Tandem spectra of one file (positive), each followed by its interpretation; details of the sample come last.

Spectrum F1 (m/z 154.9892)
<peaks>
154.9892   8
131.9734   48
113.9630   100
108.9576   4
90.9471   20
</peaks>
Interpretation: Likely inorganic or metal-containing ion. Observed at 225 s.

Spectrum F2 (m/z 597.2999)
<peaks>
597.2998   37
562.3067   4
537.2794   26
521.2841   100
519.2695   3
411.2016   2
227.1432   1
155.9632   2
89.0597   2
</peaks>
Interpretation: Neutral losses: C2H4O2 to 537.2794. [M+Na]+ of C32H46O9; best candidate, uncertain: Cucurbitacin A, CC(=O)OC(C)(C)C=CC(=O)C(C)(O)C1C(O)CC2(C)C3CC=C4C(CC(O)C(=O)C4(C)C)C3(CO)C(=O)CC12C. Observed at 225 s.
Chance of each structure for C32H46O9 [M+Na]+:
0.51 Cucurbitacin A, CC(=O)OC(C)(C)C=CC(=O)C(C)(O)C1C(O)CC2(C)C3CC=C4C(CC(O)C(=O)C4(C)C)C3(CO)C(=O)CC12C
0.49 other

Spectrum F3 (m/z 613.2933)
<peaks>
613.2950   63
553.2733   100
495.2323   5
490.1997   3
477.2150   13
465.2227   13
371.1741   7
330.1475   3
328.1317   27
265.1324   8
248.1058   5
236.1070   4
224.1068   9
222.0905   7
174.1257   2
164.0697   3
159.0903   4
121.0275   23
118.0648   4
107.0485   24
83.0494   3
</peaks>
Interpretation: Neutral losses: C2H4O2 to 553.2733. Small ions: 107.0485 C7H7O+. Formula: undetermined. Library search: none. Observed at 226 s.

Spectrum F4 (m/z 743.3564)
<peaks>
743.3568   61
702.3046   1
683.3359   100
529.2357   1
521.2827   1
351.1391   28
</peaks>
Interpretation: Neutral losses: C2H4O2 to 683.3359. [M+Na]+ of C38H56O13; probably Cucurbitacin B 2-O-beta-D-glucoside, CC(=O)OC(C)(C)C=CC(=O)C(C)(O)C1C(O)CC2(C)C3CC=C4C(CC(OC5OC(CO)C(O)C(O)C5O)C(=O)C4(C)C)C3(C)C(=O)CC12C or a near isomer. Likely class: Steroids and steroid derivatives. Observed at 228 s.
Chance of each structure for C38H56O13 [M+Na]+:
0.49 Cucurbitacin B 2-O-beta-D-glucoside, CC(=O)OC(C)(C)C=CC(=O)C(C)(O)C1C(O)CC2(C)C3CC=C4C(CC(OC5OC(CO)C(O)C(O)C5O)C(=O)C4(C)C)C3(C)C(=O)CC12C
0.05 CC(=O)OC(C)(C)C=CC(=O)C(C)(O)C1C(OC2OC(CO)C(O)C(O)C2O)CC2(C)C3CC=C4C(CC(O)C(=O)C4(C)C)C3(C)C(=O)CC12C
0.05 CC(=O)OC(C)(C)C=CC(=O)C(C)(O)C1C(O)CC2(C)C3CC=C4C(CC5OC6OC(CO)C(O)C(O)C6OC5(O)C4(C)C)C3(C)C(=O)CC12C
0.41 other

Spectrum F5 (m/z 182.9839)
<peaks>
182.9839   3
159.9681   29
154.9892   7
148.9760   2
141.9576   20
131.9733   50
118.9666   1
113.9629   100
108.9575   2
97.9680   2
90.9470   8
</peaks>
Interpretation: Likely inorganic or metal-containing ion. Observed at 230 s.

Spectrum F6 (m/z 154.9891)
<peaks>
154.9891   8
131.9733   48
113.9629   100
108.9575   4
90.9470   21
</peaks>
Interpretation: Likely inorganic or metal-containing ion. Observed at 230 s.

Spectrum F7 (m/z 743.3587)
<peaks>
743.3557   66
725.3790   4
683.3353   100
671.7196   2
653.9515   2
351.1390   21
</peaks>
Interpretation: Neutral losses: C2H4O2 to 683.3353. [M+Na]+ of C38H56O13; a weak lead is Cucurbitacin B 2-O-beta-D-glucoside, CC(=O)OC(C)(C)C=CC(=O)C(C)(O)C1C(O)CC2(C)C3CC=C4C(CC(OC5OC(CO)C(O)C(O)C5O)C(=O)C4(C)C)C3(C)C(=O)CC12C or something close to it. Likely class: Steroids and steroid derivatives. Observed at 231 s.
Chance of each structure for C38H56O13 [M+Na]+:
0.57 Cucurbitacin B 2-O-beta-D-glucoside, CC(=O)OC(C)(C)C=CC(=O)C(C)(O)C1C(O)CC2(C)C3CC=C4C(CC(OC5OC(CO)C(O)C(O)C5O)C(=O)C4(C)C)C3(C)C(=O)CC12C
0.03 CC(=O)OC(C)(C)C=CC(=O)C(C)(O)C1C(OC2OC(CO)C(O)C(O)C2O)CC2(C)C3CC=C4C(CC(O)C(=O)C4(C)C)C3(C)C(=O)CC12C
0.40 other

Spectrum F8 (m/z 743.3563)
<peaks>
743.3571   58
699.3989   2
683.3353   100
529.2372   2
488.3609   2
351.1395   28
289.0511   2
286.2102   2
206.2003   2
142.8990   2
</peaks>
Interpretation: Neutral losses: C2H4O2 to 683.3353. [M+Na]+ of C38H56O13; probably Cucurbitacin B 2-O-beta-D-glucoside, CC(=O)OC(C)(C)C=CC(=O)C(C)(O)C1C(O)CC2(C)C3CC=C4C(CC(OC5OC(CO)C(O)C(O)C5O)C(=O)C4(C)C)C3(C)C(=O)CC12C or a near isomer. Likely class: Steroids and steroid derivatives. Observed at 232 s.
Chance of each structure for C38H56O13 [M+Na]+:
0.49 Cucurbitacin B 2-O-beta-D-glucoside, CC(=O)OC(C)(C)C=CC(=O)C(C)(O)C1C(O)CC2(C)C3CC=C4C(CC(OC5OC(CO)C(O)C(O)C5O)C(=O)C4(C)C)C3(C)C(=O)CC12C
0.05 CC(=O)OC(C)(C)C=CC(=O)C(C)(O)C1C(OC2OC(CO)C(O)C(O)C2O)CC2(C)C3CC=C4C(CC(O)C(=O)C4(C)C)C3(C)C(=O)CC12C
0.05 CC(=O)OC(C)(C)C=CC(=O)C(C)(O)C1C(O)CC2(C)C3CC=C4C(CC5OC6OC(CO)C(O)C(O)C6OC5(O)C4(C)C)C3(C)C(=O)CC12C
0.41 other

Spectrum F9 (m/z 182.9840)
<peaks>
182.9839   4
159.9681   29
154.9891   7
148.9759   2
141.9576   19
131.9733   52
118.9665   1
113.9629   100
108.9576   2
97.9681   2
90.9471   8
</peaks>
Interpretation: Likely inorganic or metal-containing ion. Observed at 235 s.

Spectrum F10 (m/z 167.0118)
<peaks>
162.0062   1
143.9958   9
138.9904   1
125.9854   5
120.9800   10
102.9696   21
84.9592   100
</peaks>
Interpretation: Likely inorganic or metal-containing ion. Observed at 237 s.

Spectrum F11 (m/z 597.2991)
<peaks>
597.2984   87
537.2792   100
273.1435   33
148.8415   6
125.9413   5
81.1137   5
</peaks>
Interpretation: Neutral losses: C2H4O2 to 537.2792. C32H46NaO9+; most likely C32H46O9 as [M+Na]+. No structure assigned. Observed at 240 s.
Chance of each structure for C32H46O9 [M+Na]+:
0.41 Cucurbitacin A, CC(=O)OC(C)(C)C=CC(=O)C(C)(O)C1C(O)CC2(C)C3CC=C4C(CC(O)C(=O)C4(C)C)C3(CO)C(=O)CC12C
0.07 7beta-hydroxycucurbitacin B, CC(=O)OC(C)(C)C=CC(=O)C(C)(O)C1C(O)CC2(C)C3C(O)C=C4C(CC(O)C(=O)C4(C)C)C3(C)C(=O)CC12C
0.04 CC(=O)OC(C)(C)C=CC(=O)C(C)(O)C1C(O)CC2(C)C3CC=C4C(CC(=O)C(O)C4(C)C)C3(CO)C(=O)CC12C
0.48 other

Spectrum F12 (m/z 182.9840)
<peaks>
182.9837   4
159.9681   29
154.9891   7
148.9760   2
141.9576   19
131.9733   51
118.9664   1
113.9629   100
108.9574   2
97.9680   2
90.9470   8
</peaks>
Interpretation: Likely inorganic or metal-containing ion. Observed at 241 s.

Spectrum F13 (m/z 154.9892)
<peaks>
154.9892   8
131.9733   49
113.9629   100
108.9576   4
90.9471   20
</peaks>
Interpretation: Likely inorganic or metal-containing ion. Observed at 241 s.

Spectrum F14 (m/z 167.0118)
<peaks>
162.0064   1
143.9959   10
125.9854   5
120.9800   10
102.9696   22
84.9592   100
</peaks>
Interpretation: Likely inorganic or metal-containing ion. Observed at 242 s.

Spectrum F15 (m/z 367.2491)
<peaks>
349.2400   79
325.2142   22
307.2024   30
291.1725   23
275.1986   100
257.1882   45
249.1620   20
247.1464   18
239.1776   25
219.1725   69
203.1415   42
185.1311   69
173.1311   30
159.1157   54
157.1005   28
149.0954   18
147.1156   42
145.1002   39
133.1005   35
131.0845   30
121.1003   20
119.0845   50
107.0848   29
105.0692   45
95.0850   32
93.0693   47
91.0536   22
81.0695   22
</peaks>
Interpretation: Small ions: 159.1157 C12H15+, 147.1156 C11H15+, 145.1002 C11H13+, 133.1005 C10H13+, 119.0845 C9H11+, 105.0692 C8H9+, 95.0850 C7H11+, 93.0693 C7H9+. Tentative formulas, best first: C19H35N4OS+ (96% of fragment height). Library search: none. Observed at 247 s.

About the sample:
Sample origin: Cucumis melo
Mass spectrometer: Q Exactive
This injection: material: seed radicle; treatment: TasA
Study: Bacterized roots 3 (missing samples)
MassIVE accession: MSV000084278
